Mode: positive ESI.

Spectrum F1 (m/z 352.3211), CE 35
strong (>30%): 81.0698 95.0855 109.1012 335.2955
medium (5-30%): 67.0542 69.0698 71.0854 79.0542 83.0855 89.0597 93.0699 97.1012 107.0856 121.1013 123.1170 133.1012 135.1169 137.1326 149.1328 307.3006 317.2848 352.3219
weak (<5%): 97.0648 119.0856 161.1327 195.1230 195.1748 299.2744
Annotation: Likely formula C22H38O2 ([M+NH4]+, ion C22H42NO2+). Estimated probability 0.76. RT 61 s.
Fragment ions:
  67.0542 = C5H7+
  69.0698 = C5H9+
  71.0854 = C5H11+
  79.0542 = C6H7+
  81.0698 = C6H9+
  83.0855 = C6H11+
  93.0699 = C7H9+
  95.0855 = C7H11+
  97.0648 = C6H9O+
  97.1012 = C7H13+
  107.0856 = C8H11+
  109.1012 = C8H13+
  119.0856 = C9H11+
  121.1013 = C9H13+
  123.1170 = C9H15+
  133.1012 = C10H13+
  135.1169 = C10H15+
  137.1326 = C10H17+
  149.1328 = C11H17+
  161.1327 = C12H17+
  195.1748 = C13H23O+
  299.2744 = C22H35+
  317.2848 = C22H37O+
  335.2955 = C22H39O2+
  352.3219 = C22H42NO2+ (precursor)

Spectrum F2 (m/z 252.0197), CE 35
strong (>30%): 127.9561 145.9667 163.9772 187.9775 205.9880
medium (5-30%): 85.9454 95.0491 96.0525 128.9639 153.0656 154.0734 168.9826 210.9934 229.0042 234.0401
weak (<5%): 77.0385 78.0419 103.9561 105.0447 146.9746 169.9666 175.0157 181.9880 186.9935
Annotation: Reads as inorganic or metal-containing ion. Estimated probability 0.80. The spectrum may be mixed. RT 51 s.

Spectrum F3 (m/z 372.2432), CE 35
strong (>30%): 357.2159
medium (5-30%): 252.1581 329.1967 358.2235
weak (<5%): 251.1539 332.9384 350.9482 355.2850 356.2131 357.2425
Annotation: Composition C25H30N3+; not identified further. Some main peaks are unassigned, so the spectrum may be mixed. RT 67 s.

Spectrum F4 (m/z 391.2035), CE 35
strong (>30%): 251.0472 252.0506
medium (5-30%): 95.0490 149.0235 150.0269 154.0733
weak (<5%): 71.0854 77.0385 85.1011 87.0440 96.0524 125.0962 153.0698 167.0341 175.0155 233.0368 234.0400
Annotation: [M+H]+ of C22H31O4P, probably Isodecyl diphenyl phosphate, CC(C)CCCCCCCOP(=O)(Oc1ccccc1)Oc1ccccc1. Some main peaks are unassigned, so the spectrum may be mixed. RT 51 s.

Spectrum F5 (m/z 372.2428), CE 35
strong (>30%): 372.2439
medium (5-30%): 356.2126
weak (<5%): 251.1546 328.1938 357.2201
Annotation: [M]+ of C25H30N3, probably Gentian violet cation, CN(C)c1ccc(C(=C2C=CC(=[N+](C)C)C=C2)c2ccc(N(C)C)cc2)cc1. Estimated probability 0.89. RT 66 s.
Fragment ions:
  251.1546 = C17H19N2+
  356.2126 = C24H26N3+
  357.2201 = C24H27N3+•
  372.2439 = C25H30N3+ (precursor)
Candidates, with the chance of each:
  Gentian violet cation, CN(C)c1ccc(C(=C2C=CC(=[N+](C)C)C=C2)c2ccc(N(C)C)cc2)cc1 as [M]+: 0.89
  methylrosaniline, CN(C)c1ccc(C(O)(c2ccc(N(C)C)cc2)c2ccc(N(C)C)cc2)cc1 as [M+H-H2O]+: 0.04
  something else: 0.07

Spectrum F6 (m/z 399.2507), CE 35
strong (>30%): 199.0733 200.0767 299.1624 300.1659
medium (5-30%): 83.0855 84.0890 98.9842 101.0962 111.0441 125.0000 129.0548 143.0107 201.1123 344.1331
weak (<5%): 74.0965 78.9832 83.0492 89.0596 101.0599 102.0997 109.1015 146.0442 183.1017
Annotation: Likely Tri(butoxyethyl)phosphate, CCCCOCCOP(=O)(OCCOCCCC)OCCOCCCC or a close isomer (C18H39O7P, [M+H]+). Class: Organic phosphoric acids and derivatives. Estimated probability 0.89. RT 53 s.
Fragment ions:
  83.0855 = C6H11+
  98.9842 = H4O4P+
  101.0599 = C5H9O2+
  101.0962 = C6H13O+
  111.0441 = C6H7O2+
  125.0000 = C2H6O4P+
  129.0548 = C6H9O3+
  143.0107 = C2H8O5P+
  199.0733 = C6H16O5P+
  201.1123 = C10H17O4+
  299.1624 = C12H28O6P+
Candidates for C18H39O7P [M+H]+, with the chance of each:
  Tri(butoxyethyl)phosphate, CCCCOCCOP(=O)(OCCOCCCC)OCCOCCCC: 0.43
  tris[2-(2-methylpropoxy)ethyl] phosphate, CC(C)COCCOP(=O)(OCCOCC(C)C)OCCOCC(C)C: 0.03
  something else: 0.54

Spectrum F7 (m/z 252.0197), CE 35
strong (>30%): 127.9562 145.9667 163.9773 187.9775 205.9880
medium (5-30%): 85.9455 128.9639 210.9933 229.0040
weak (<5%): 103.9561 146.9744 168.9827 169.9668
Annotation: Reads as inorganic or metal-containing ion. Estimated probability 0.80. RT 64 s.

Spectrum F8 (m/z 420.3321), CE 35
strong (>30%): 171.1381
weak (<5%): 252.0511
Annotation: Tentatively Triethylene glycol bis(2-ethylhexanoate), CCCCC(CC)C(=O)OCCOCCOCCOC(=O)C(CC)CCCC or a related isomer (C22H42O6, [M+NH4]+). Estimated probability 0.59. RT 52 s.
Fragment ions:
  171.1381 = C10H19O2+
Candidates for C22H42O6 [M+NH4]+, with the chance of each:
  Triethylene glycol bis(2-ethylhexanoate), CCCCC(CC)C(=O)OCCOCCOCCOC(=O)C(CC)CCCC: 0.17
  2-[2-[2-(2-ethylhexanoyloxy)ethoxy]ethoxy]ethyl octanoate, CCCCCCCC(=O)OCCOCCOCCOC(=O)C(CC)CCCC: 0.04
  something else: 0.79

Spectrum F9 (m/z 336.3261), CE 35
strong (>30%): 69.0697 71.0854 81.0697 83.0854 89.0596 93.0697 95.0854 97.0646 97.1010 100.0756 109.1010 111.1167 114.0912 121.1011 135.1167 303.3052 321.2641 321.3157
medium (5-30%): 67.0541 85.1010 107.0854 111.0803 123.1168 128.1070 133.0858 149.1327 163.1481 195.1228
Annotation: Composition C22H42NO+; not identified further. Estimated probability 0.92. RT 58 s.
Fragment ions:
  67.0541 = C5H7+
  69.0697 = C5H9+
  71.0854 = C5H11+
  81.0697 = C6H9+
  83.0854 = C6H11+
  85.1010 = C6H13+
  93.0697 = C7H9+
  95.0854 = C7H11+
  97.0646 = C6H9O+
  97.1010 = C7H13+
  100.0756 = C5H10NO+
  107.0854 = C8H11+
  109.1010 = C8H13+
  111.0803 = C7H11O+
  111.1167 = C8H15+
  114.0912 = C6H12NO+
  121.1011 = C9H13+
  123.1168 = C9H15+
  128.1070 = C7H14NO+
  135.1167 = C10H15+
  149.1327 = C11H17+
  163.1481 = C12H19+

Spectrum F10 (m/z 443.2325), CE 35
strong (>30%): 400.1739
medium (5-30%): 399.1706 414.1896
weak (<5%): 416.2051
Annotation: Tentative composition C28H31N2O3+. Some main peaks are unassigned, so the spectrum may be mixed. RT 66 s.

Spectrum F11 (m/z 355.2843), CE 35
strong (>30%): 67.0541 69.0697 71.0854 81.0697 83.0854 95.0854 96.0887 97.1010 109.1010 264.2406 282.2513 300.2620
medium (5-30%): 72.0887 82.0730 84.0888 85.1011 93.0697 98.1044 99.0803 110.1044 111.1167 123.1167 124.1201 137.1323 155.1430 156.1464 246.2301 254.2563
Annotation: Tentative composition C21H39O4+. Estimated probability 0.78. RT 58 s.
Fragment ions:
  67.0541 = C5H7+
  69.0697 = C5H9+
  71.0854 = C5H11+
  81.0697 = C6H9+
  83.0854 = C6H11+
  85.1011 = C6H13+
  93.0697 = C7H9+
  95.0854 = C7H11+
  97.1010 = C7H13+
  99.0803 = C6H11O+
  109.1010 = C8H13+
  111.1167 = C8H15+
  123.1167 = C9H15+
  137.1323 = C10H17+
  155.1430 = C10H19O+

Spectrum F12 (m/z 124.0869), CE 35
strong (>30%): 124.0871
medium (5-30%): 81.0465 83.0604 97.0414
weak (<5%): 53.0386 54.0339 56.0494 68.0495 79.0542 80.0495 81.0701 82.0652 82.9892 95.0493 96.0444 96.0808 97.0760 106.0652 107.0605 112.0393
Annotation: Composition C6H10N3+; not identified further. RT 52 s.

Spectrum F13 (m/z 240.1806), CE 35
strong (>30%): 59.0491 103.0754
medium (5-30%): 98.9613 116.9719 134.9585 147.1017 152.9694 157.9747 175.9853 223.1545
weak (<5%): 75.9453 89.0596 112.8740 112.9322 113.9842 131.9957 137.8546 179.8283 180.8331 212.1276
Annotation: [M+NH4]+ of C10H22O5; best candidate, uncertain: Tetraglyme, COCCOCCOCCOCCOC. This ion alone may not settle the call. Estimated probability 0.69. RT 65 s.
Fragment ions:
  59.0491 = C3H7O+
  89.0596 = C4H9O2+
  103.0754 = C5H11O2+
  147.1017 = C7H15O3+
  223.1545 = C10H23O5+

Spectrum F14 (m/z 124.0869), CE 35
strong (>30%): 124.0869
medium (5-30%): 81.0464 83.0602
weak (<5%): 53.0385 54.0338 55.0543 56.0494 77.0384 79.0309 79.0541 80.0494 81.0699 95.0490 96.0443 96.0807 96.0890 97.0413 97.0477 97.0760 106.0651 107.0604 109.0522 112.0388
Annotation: Composition C6H10N3+; not identified further. RT 59 s.

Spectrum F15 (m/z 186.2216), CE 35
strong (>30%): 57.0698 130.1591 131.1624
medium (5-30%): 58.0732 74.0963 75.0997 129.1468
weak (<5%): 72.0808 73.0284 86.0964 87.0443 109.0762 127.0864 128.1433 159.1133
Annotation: Composition C12H28N+; not identified further. Some main peaks are unassigned, so the spectrum may be mixed. RT 65 s.

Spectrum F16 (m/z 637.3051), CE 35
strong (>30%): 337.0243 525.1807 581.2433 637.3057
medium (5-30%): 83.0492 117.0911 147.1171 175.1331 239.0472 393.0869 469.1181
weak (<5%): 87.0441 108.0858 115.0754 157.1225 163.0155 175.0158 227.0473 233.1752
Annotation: Likely formula C33H50O8P2 ([M+H]+, ion C33H51O8P2+). Estimated probability 0.75. The spectrum may be mixed. RT 55 s.
Fragment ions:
  83.0492 = C5H7O+
  87.0441 = C4H7O2+
  115.0754 = C6H11O2+
  117.0911 = C6H13O2+
  147.1171 = C11H15+
  175.1331 = C9H19O3+
  233.1752 = C12H25O4+
  239.0472 = C11H12O4P+
  337.0243 = C11H15O8P2+
  393.0869 = C15H23O8P2+
  469.1181 = C21H27O8P2+
  525.1807 = C25H35O8P2+
  581.2433 = C29H43O8P2+
  637.3057 = C33H51O8P2+ (precursor)
Candidates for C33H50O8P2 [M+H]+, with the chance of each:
  CC(C)(C)c1ccc(OP2(=O)OCC3(CO2)COP(=O)(Oc2ccc(C(C)(C)C)cc2C(C)(C)C)OC3)c(C(C)(C)C)c1: 0.37
  something else: 0.63

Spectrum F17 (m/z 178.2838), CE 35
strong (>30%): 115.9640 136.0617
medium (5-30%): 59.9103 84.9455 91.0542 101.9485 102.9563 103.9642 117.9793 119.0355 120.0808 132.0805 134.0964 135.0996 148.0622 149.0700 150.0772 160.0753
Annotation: No confident match or formula. RT 66 s.

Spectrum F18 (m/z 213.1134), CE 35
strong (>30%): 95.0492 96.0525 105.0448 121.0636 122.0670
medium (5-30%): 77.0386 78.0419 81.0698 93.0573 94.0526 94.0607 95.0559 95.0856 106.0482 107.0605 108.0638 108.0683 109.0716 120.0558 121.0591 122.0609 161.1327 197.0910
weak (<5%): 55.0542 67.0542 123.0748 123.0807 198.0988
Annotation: Likely Chrysoidine G, Nc1ccc(N=Nc2ccccc2)c(N)c1 or a close isomer (C12H12N4, [M+H]+). RT 57 s.

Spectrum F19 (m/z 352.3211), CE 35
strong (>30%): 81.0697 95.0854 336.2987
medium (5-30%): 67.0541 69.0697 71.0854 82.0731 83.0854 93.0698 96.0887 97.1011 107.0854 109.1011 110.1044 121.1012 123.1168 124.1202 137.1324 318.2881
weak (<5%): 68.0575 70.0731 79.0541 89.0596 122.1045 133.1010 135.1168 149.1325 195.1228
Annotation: Composition C22H42NO2+; not identified further. Some main peaks are unassigned, so the spectrum may be mixed. RT 56 s.

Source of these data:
Species: Homo sapiens
Acquired on: Thermo Orbitrap Fusion Lumos Tribrid
Method: HILIC positive mode
Clinical group: leukemia
Material: pre-infusion CD19 CAR-T cells
This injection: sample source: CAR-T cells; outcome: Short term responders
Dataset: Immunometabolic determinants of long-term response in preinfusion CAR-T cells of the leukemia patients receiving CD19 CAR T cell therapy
